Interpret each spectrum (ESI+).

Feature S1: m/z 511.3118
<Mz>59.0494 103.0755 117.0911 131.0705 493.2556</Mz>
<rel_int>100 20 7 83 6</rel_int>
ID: Main product ions: 131.0705 C6H11O3+, 59.0494 C3H7O+. Likely formula C24H46O11 ([M+H]+, ion C24H47O11+). It comes off at 17.3 min.

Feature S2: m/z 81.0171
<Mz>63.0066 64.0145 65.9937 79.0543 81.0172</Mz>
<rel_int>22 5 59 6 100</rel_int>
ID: Precursor loses H2O to 63.0066. It comes off at 17.3 min.

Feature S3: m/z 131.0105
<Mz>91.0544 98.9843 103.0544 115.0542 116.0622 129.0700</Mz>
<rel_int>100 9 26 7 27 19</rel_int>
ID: Likely inorganic or metal-containing ion. A better scan would help confirm this. It comes off at 17.3 min.

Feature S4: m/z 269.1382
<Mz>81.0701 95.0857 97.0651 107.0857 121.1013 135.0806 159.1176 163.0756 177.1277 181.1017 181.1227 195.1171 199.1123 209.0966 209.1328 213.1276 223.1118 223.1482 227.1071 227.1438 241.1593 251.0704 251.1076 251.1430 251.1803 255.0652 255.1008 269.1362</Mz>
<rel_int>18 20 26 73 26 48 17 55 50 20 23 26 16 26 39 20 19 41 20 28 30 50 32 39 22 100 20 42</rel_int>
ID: Precursor loses C6H10O5 to 107.0857. Best ion formula, uncertain: C14H21O5+. A better scan would help confirm this. It comes off at 17.3 min.

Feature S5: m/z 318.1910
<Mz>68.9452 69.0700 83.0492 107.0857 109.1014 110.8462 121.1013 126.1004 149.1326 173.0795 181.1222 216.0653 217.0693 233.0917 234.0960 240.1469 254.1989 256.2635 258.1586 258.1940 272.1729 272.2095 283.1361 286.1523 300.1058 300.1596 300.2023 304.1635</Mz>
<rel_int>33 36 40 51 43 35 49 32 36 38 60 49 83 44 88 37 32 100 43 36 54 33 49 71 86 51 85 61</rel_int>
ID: Small ions: 149.1326 C11H17+, 121.1013 C9H13+, 109.1014 C8H13+, 107.0857 C8H11+, 83.0492 C5H7O+, 69.0700 C5H9+. It comes off at 17.4 min.

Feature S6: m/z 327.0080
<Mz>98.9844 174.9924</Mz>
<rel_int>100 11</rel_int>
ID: Best ion formula, uncertain: C9H19Cl3O4P+. Likely class: Organic phosphoric acids and derivatives. It comes off at 17.4 min.
Chance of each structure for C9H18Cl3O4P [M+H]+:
0.30 Tris(1-chloro-2-propyl)phosphate, CC(CCl)OP(=O)(OC(C)CCl)OC(C)CCl
0.04 Tris(2-chloropropyl) phosphate, CC(Cl)COP(=O)(OCC(C)Cl)OCC(C)Cl
0.66 none of these

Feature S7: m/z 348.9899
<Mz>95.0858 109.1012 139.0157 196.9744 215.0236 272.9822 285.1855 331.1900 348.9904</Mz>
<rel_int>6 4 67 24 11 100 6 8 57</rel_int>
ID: Fragment formulas: 109.1012 C8H13+, 95.0858 C7H11+. Likely Tris(1-chloro-2-propyl)phosphate, CC(CCl)OP(=O)(OC(C)CCl)OC(C)CCl or a close isomer (C9H18Cl3O4P, [M+Na]+). Likely class: Organic phosphoric acids and derivatives. It comes off at 17.4 min.
Chance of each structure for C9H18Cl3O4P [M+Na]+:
0.37 Tris(1-chloro-2-propyl)phosphate, CC(CCl)OP(=O)(OC(C)CCl)OC(C)CCl
0.07 Tris(3-chloropropyl) phosphate, O=P(OCCCCl)(OCCCCl)OCCCCl
0.05 Tris(2-chloropropyl) phosphate, CC(Cl)COP(=O)(OCC(C)Cl)OCC(C)Cl
0.51 none of these

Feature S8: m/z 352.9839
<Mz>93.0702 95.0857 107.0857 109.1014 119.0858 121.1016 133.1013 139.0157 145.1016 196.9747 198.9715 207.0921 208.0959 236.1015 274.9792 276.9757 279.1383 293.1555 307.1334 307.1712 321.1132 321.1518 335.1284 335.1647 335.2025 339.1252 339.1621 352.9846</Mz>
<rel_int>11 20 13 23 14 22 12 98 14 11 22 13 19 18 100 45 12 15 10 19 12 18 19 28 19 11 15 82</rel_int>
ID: Likely inorganic or metal-containing ion. A better scan would help confirm this. It comes off at 17.4 min.

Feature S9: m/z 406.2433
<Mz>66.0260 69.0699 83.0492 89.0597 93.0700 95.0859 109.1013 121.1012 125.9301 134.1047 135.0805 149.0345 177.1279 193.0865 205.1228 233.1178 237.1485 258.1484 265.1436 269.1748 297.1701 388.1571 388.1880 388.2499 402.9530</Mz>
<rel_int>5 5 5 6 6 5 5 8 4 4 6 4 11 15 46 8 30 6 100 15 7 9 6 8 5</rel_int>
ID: Assigned ions: 205.1228 C13H17O2+, 193.0865 C11H13O3+. Likely formula C19H32O8 ([M+NH4]+, ion C19H36NO8+). It comes off at 17.4 min.

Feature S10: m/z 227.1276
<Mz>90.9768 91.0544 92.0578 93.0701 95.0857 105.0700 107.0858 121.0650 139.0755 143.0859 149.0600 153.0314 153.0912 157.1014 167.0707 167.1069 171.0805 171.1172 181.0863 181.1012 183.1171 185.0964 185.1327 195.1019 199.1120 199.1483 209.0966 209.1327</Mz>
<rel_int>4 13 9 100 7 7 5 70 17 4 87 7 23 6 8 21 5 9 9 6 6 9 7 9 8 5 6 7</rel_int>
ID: Precursor loses C2H4O2 to 167.1069. Assigned ions: 167.1069 C10H15O2+, 153.0912 C9H13O2+, 149.0600 C9H9O2+, 139.0755 C8H11O2+, 121.0650 C8H9O+, 93.0701 C7H9+. Likely formula C12H18O4 ([M+H]+, ion C12H19O4+). It comes off at 17.4 min.

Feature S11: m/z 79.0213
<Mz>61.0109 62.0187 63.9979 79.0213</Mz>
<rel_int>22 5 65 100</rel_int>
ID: Precursor loses H2O to 61.0109. C2H6OS, seen as [M+H]+; assigned to Dimethyl sulfoxide, C[S+](C)[O-]. It comes off at 17.4 min.
Chance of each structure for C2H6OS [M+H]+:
0.90 Dimethyl sulfoxide, C[S+](C)[O-]
0.10 none of these

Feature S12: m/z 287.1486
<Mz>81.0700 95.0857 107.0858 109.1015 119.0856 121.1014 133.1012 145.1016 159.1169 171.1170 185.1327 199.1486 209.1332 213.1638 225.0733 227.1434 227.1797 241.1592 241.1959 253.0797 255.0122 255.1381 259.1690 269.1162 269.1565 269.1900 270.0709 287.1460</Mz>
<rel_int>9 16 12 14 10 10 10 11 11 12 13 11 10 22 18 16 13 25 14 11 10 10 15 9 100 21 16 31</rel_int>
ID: Precursor loses C6H12O6 to 107.0858. Best ion formula, uncertain: C14H23O6+. Another ion of the same compound would help confirm this. It comes off at 17.4 min.

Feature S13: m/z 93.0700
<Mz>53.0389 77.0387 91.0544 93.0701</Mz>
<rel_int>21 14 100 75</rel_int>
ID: Assigned ions: 77.0387 C6H5+, 53.0389 C4H5+. The ion is C7H9+. It comes off at 17.4 min.

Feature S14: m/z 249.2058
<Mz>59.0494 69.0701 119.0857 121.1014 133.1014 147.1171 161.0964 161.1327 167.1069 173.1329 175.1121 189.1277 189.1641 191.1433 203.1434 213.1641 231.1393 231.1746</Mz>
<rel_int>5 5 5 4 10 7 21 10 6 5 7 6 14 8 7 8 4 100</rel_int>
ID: Best ion formula, uncertain: C13H29O4+. The call may need more than this one scan. Some main peaks are unassigned, so the spectrum may be mixed. It comes off at 17.5 min.

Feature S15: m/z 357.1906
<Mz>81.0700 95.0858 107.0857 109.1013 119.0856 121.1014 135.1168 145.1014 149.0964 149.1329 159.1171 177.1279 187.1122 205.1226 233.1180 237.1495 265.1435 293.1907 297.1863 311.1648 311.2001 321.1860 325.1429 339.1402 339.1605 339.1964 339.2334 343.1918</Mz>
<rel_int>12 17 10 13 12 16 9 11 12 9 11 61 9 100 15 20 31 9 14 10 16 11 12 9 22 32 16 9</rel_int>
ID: Precursor loses C6H12O6 to 177.1279. Likely formula C18H28O7 ([M+H]+, ion C18H29O7+). A better scan would help confirm this. It comes off at 17.5 min.

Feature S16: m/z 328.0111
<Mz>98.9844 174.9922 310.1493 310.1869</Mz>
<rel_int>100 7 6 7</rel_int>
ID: Best ion formula, uncertain: C9H19Cl3O4P+. Likely class: Organic phosphoric acids and derivatives. What was isolated is the M+1 isotope of that ion. It comes off at 17.5 min.

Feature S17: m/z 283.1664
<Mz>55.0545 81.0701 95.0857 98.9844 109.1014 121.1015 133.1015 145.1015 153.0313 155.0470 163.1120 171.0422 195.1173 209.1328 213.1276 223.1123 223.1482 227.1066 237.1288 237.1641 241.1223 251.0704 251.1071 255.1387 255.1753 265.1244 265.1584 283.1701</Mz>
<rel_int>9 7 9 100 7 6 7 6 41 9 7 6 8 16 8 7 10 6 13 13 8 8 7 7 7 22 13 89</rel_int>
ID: Small ions: 163.1120 C11H15O+, 145.1015 C11H13+, 133.1015 C10H13+, 121.1015 C9H13+, 109.1014 C8H13+, 95.0857 C7H11+, 81.0701 C6H9+, 55.0545 C4H7+. Candidate ion formulas, none certain: C12H28O5P+, score 0.39. It comes off at 17.5 min.

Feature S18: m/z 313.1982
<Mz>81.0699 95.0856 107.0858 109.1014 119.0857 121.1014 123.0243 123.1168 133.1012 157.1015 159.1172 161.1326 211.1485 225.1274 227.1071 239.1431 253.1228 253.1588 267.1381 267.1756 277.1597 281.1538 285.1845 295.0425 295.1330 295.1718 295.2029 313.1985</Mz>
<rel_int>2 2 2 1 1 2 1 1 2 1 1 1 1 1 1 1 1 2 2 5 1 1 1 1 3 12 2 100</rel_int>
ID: Small ions: 161.1326 C12H17+, 159.1172 C12H15+, 133.1012 C10H13+, 121.1014 C9H13+, 109.1014 C8H13+, 107.0858 C8H11+, 95.0856 C7H11+, 81.0699 C6H9+. It comes off at 17.5 min.

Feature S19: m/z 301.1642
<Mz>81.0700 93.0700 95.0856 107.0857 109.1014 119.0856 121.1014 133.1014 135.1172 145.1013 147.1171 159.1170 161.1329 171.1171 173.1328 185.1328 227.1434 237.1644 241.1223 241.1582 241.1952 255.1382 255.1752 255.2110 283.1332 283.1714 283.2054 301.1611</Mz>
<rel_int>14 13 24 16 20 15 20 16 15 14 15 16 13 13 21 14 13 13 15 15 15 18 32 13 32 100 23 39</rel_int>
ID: Precursor loses C6H12O6 to 121.1014. Best ion formula, uncertain: C15H25O6+. Another ion of the same compound would help confirm this. It comes off at 17.5 min.

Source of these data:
Mass spectrometer: Q Exactive HF
Preparation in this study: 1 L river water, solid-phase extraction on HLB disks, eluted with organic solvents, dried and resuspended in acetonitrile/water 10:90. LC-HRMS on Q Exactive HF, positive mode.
Material: river surface water
Method: LC-HRMS Q Exactive HF, positive mode
Extract: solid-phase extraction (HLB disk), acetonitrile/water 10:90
Setting: river, Luxembourg monitoring
Dataset: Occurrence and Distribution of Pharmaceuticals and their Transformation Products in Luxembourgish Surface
